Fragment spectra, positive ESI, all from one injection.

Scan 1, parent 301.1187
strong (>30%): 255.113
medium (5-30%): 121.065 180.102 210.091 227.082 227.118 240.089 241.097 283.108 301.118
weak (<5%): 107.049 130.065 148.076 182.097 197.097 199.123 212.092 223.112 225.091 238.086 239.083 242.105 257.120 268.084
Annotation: Likely formula C16H16N2O4 ([M+H]+, ion C16H17N2O4+). This scan alone may not settle the call. Retention 1.9 min.
Peak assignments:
107.049 C7H7O+
121.065 C8H9O+
148.076 C9H10NO+
180.102 C10H14NO2+
199.123 C13H15N2+
210.091 C14H12NO+ (C2H5NO3 lost)
227.082 C13H11N2O2+ (C3H6O2 lost)
227.118 C14H15N2O+ (C2H2O3 lost)
240.089 C14H12N2O2+•
241.097 C14H13N2O2+ (C2H4O2 lost)
255.113 C15H15N2O2+ (CH2O2 lost)
283.108 C16H15N2O3+ (H2O lost)
301.118 precursor

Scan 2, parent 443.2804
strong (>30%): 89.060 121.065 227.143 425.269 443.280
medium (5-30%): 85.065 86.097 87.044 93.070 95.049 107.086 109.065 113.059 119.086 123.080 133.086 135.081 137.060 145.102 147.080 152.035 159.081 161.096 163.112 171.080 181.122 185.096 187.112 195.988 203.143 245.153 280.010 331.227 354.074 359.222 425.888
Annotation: Best ion formula, uncertain: C27H39O5+. Retention 1.9 min.
Peak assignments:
85.065 C5H9O+
87.044 C4H7O2+
93.070 C7H9+
95.049 C6H7O+
107.086 C8H11+
109.065 C7H9O+
113.059 C6H9O2+
119.086 C9H11+
121.065 C8H9O+
123.080 C8H11O+
135.081 C9H11O+
137.060 C8H9O2+
145.102 C11H13+
147.080 C10H11O+
159.081 C11H11O+
161.096 C11H13O+
163.112 C11H15O+
171.080 C12H11O+
181.122 C11H17O2+
185.096 C13H13O+
187.112 C13H15O+
203.143 C14H19O+
227.143 C16H19O+
245.153 C16H21O2+
331.227 C21H31O3+
359.222 C22H31O4+ (C5H8O lost)
425.269 C27H37O4+ (H2O lost)
443.280 precursor

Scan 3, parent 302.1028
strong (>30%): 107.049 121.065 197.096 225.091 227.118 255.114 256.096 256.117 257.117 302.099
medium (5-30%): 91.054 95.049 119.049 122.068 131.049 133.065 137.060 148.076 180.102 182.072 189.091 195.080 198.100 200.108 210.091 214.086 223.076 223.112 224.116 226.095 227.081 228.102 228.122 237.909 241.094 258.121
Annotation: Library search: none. No confident formula. Losses from the precursor: CH2O2 to 256.096, C2H2O3 to 228.102. By mass alone: 121.065 C8H9O+, 107.049 C7H7O+, 95.049 C6H7O+, 91.054 C7H7+. Retention 1.9 min.

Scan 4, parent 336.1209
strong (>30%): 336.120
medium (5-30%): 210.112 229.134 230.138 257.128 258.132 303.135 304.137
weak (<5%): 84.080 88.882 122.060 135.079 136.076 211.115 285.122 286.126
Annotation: Composition C18H19NNaO4+; not identified further. Another ion of the same compound would help confirm this. Retention 1.9 min.

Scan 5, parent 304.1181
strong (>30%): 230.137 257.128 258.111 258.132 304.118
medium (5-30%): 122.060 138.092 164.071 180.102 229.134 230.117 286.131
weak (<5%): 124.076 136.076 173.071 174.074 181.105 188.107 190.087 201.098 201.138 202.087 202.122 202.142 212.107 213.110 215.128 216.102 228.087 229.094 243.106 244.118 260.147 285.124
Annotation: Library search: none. No confident formula. Losses from the precursor: CH2O2 to 258.111, C2H2O3 to 230.117. By mass alone: 138.092 C8H12NO+, 122.060 C7H8NO+. Retention 1.9 min.

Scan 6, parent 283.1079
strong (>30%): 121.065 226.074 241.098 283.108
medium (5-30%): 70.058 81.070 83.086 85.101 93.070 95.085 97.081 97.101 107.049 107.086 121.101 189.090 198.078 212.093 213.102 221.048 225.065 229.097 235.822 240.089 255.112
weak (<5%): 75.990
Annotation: Likely formula C16H14N2O3 ([M+H]+, ion C16H15N2O3+). Retention 1.9 min.
Peak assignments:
81.070 C6H9+
93.070 C7H9+
107.049 C7H7O+
107.086 C8H11+
121.065 C8H9O+
189.090 C12H13O2+ (C4H2N2O lost)
213.102 C13H13N2O+ (C3H2O2 lost)
225.065 C13H9N2O2+ (C3H6O lost)
226.074 C13H10N2O2+•
229.097 C13H13N2O2+ (C3H2O lost)
240.089 C14H12N2O2+•
241.098 C14H13N2O2+ (C2H2O lost)
283.108 precursor

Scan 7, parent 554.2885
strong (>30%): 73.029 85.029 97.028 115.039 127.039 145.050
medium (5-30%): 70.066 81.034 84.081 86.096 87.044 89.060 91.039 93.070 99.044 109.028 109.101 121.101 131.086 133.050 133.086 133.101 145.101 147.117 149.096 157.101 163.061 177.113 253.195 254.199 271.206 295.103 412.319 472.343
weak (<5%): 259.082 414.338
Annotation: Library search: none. No confident formula. By mass alone: 157.101 C12H13+, 149.096 C10H13O+, 147.117 C11H15+, 145.101 C11H13+, 145.050 C6H9O4+, 133.050 C5H9O4+, 131.086 C10H11+, 127.039 C6H7O3+, 115.039 C5H7O3+, 109.101 C8H13+, 109.028 C6H5O2+, 99.044 C5H7O2+, 97.028 C5H5O2+, 93.070 C7H9+, 91.039 C3H7O3+, 89.060 C4H9O2+, 87.044 C4H7O2+, 86.096 C5H12N+, 85.029 C4H5O2+, 84.081 C5H10N+, 81.034 C5H5O+, 73.029 C3H5O2+, 70.066 C4H8N+. Retention 2.0 min.

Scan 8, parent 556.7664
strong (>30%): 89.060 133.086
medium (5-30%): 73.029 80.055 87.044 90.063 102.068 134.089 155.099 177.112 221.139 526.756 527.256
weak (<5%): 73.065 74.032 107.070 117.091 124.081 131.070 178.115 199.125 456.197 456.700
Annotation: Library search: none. No confident formula. Losses from the precursor: CH2O to 526.756. By mass alone: 89.060 C4H9O2+, 87.044 C4H7O2+, 73.029 C3H5O2+. Retention 2.0 min.

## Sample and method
The study covers: Homo sapiens, Solanum lycopersicum
Instrument: Q Exactive
Extract: 70/30 methanol/water, SPE
Material: mixture of extracts
Group: mixture percent fecal 1_fecal 2_tomato_serum: 40_20_20_20
Method: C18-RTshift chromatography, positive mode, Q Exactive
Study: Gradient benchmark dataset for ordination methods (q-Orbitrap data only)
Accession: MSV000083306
